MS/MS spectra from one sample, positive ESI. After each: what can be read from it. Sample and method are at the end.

{"SpectrumId": "F1", "PrecursorMz": 184.1445, "Charge": "1+", "ions": {"70.0648": [9, "C4H8N+"], "72.0805": [7, "C4H10N+"], "85.0757": [28, "C4H9N2+ (loss of C5H9NO)"], "86.0597": [28, "C4H8NO+ (loss of C5H10N2)"], "96.0805": [10, "C6H10N+ (loss of C3H8N2O)"], "99.0914": [18, "C5H11N2+ (loss of C4H7NO)"], "100.0754": [15, "C5H10NO+ (loss of C4H8N2)"], "110.0597": [8, "C6H8NO+ (loss of C3H10N2)"], "113.9634": 11, "117.9793": 8, "124.0756": [8, "C7H10NO+ (loss of C2H8N2)"], "126.0910": [18, "C7H12NO+ (loss of C2H6N2)"], "138.0546": 7, "138.0909": [7, "C8H12NO+ (loss of CH6N2)"], "142.0496": 21, "166.0860": 10, "166.1222": 11, "184.1441": [100, "C9H18N3O+ (precursor)"]}}
ID: Ion formula probably C9H18N3O+. The call may need more than this one scan. tR 0.7 min.

{"SpectrumId": "F2", "PrecursorMz": 276.1078, "Charge": "1+", "ions": {"60.0442": 2, "81.0331": 2, "84.0440": [19, "C4H6NO+"], "96.0441": [8, "C5H6NO+"], "97.0280": 3, "98.0597": [8, "C5H8NO+"], "109.0281": [4, "C6H5O2+"], "126.0547": [38, "C6H8NO2+"], "127.0387": 3, "138.0548": [100, "C7H8NO2+"], "144.0653": [26, "C6H10NO3+"], "168.0654": [14, "C8H10NO3+"], "186.0759": [8, "C8H12NO4+ (loss of C3H6O3)"], "276.1075": [3, "C11H18NO7+ (precursor)"]}}
ID: Likely N-Acetylmuramic Acid, CC(=O)NC1C(O)OC(CO)C(O)C1OC(C)C(=O)O (C11H19NO8, [M+H-H2O]+). Likely class: Organooxygen compounds. tR 0.7 min.
Chance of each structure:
  0.77 N-Acetylmuramic Acid, CC(=O)NC1C(O)OC(CO)C(O)C1OC(C)C(=O)O as [M+H-H2O]+
  0.13 CC(O)=NC1C2OCC(O2)C(O)C1OC(C)C(=O)O as [M+H]+
  0.10 none of these

{"SpectrumId": "F3", "PrecursorMz": 341.0512, "Charge": "1+", "ions": {"115.0363": [100, "C3H8NaO3+"], "116.0396": 42, "146.9720": 2, "149.0207": 6, "150.0241": 9, "212.9827": 2, "213.9857": 5, "230.9930": 11, "231.9962": 26, "249.0037": [10, "C6H10NaO7S+ (loss of C3H8O3)"], "250.0068": 19}}
ID: [M+Na]+ of C9H18O10S; a weak lead is O=S(=O)(O)CC1OC(OCC(O)CO)C(O)C(O)C1O or something close to it. Likely class: Glycerolipids. tR 0.8 min.
Chance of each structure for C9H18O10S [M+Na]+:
  0.35 O=S(=O)(O)CC1OC(OCC(O)CO)C(O)C(O)C1O
  0.08 O=S(=O)(O)CC1OC(OC(CO)CO)C(O)C(O)C1O
  0.57 none of these

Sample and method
Acquired on: Orbitrap Fusion Lumos
Preparation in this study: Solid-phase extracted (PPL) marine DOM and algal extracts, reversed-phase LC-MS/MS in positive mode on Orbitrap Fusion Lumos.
Sample metadata: material: algal extract; method: positive mode, MS2, Orbitrap Fusion Lumos
Project: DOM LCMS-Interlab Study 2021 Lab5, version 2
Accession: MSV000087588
